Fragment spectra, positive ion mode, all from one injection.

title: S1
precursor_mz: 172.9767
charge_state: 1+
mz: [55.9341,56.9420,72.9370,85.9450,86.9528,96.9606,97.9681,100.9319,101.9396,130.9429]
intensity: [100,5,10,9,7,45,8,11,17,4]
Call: Likely inorganic or metal-containing ion. Observed at 0.2 min.

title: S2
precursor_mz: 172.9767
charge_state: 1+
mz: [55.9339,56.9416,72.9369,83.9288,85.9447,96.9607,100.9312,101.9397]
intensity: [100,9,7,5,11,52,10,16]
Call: Likely inorganic or metal-containing ion. Observed at 0.2 min.

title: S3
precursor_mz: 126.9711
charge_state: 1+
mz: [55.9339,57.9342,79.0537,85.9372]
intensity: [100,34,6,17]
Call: Likely inorganic or metal-containing ion. Observed at 0.2 min.

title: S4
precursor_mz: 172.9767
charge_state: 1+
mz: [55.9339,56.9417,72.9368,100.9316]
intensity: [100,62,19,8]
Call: Likely inorganic or metal-containing ion. Observed at 0.2 min.

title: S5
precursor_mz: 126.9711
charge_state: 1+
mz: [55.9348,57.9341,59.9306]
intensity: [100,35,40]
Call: Best ion formula, uncertain: C3H5Cl2O+. A better scan would help confirm this. Much of the strong signal is not assigned to this ion. Observed at 0.2 min.

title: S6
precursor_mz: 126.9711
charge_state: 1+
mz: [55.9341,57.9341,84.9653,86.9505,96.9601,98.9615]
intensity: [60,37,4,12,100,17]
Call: Likely inorganic or metal-containing ion. Observed at 0.2 min.

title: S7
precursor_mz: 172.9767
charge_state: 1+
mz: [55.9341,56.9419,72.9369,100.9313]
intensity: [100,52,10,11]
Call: Likely inorganic or metal-containing ion. Observed at 0.2 min.

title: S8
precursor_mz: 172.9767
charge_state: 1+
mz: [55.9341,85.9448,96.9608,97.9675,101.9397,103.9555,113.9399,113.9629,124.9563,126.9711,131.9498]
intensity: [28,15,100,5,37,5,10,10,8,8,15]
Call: Likely inorganic or metal-containing ion. Observed at 0.2 min.

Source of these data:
Source: Aspergillus section Flavi
MS platform: Agilent Quadrupole Time-of-Flight LC/MS
Sample: material: agar culture plugs; time: 7 days; extract: isopropanol:ethyl acetate (1:3) with 1% formic acid; medium: Czapek yeast agar (CYA)
Data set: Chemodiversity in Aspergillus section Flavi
